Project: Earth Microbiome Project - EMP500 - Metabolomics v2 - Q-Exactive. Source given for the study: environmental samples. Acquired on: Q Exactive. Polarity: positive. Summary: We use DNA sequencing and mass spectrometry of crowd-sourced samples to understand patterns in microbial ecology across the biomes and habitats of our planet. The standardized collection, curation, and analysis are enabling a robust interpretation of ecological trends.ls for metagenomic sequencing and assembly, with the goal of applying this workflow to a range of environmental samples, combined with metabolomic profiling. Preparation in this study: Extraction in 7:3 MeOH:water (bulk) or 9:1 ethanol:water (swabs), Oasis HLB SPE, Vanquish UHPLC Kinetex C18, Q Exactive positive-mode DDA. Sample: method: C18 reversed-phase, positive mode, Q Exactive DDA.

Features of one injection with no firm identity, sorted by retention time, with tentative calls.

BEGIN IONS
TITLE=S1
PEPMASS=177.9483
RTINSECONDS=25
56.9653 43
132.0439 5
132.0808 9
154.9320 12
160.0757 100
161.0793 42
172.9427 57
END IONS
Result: Reads as inorganic or metal-containing ion. A better scan would help confirm this.

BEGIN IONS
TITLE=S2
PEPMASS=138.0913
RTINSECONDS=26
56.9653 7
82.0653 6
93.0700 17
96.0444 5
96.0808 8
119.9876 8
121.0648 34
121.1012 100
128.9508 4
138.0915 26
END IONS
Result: Ion formula C8H12NO+; adduct and structure open.

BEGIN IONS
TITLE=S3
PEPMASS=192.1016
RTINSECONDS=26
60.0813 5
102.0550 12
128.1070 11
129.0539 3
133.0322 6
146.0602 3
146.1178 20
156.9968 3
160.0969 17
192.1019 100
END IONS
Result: Ion formula probably C11H14NO2+. A better scan would help confirm this.

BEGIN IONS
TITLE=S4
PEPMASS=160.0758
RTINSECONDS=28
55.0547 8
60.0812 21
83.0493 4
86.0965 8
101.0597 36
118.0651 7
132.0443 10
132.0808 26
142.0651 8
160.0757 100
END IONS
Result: Likely formula C10H9NO ([M+H]+, ion C10H10NO+).

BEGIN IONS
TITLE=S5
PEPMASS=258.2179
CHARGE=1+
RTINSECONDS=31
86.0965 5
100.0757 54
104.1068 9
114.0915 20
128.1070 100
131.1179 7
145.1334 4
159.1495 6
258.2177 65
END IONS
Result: Likely formula C13H27N3O2 ([M+H]+, ion C13H28N3O2+).
Ranked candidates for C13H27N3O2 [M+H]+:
- CCCC(=O)NCCCCNCCCNC(C)=O (in silico) 0.12
- CCCC(=O)NCCCNCCCCNC(C)=O (in silico) 0.07
- other 0.81
Peak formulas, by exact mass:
- 86.0965: C5H12N+
- 100.0757: C5H10NO+
- 104.1068: C5H14NO+
- 114.0915: C6H12NO+
- 128.1070: C7H14NO+
- 131.1179: C6H15N2O+
- 145.1334: C7H17N2O+
- 159.1495: C8H19N2O+ (loss of C5H9NO)
- 258.2177: C13H28N3O2+ precursor

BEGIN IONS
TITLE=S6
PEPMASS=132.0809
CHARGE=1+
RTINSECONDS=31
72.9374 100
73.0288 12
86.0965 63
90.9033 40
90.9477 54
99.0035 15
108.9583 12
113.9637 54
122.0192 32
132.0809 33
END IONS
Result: Ion formula probably C9H10N+. Some main peaks are unassigned, so the spectrum may be mixed.

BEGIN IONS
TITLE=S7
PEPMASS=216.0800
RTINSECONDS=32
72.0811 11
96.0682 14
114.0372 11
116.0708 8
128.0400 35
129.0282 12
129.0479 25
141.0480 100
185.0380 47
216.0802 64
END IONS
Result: [M+H]+ of C8H13N3O2S; a weak lead is Ovothiol B, CNC(Cc1c(S)ncn1C)C(=O)O or something close to it.
Ranked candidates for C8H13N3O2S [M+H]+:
- Ovothiol B, CNC(Cc1c(S)ncn1C)C(=O)O 0.38
- other 0.62
Peak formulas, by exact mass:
- 72.0811: C4H10N+
- 114.0372: C5H8NS+
- 116.0708: C5H10NO2+
- 129.0479: C5H9N2S+ (loss of C3H5NO2)
- 141.0480: C6H9N2S+ (loss of C2H5NO2)
- 185.0380: C7H9N2O2S+ (loss of CH5N)
- 216.0802: C8H14N3O2S+ precursor

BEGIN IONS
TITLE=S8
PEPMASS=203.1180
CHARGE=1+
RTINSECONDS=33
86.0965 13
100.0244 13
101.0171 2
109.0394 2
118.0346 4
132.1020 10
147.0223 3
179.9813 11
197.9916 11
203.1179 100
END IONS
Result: Ion formula probably C12H15N2O+. A better scan would help confirm this.
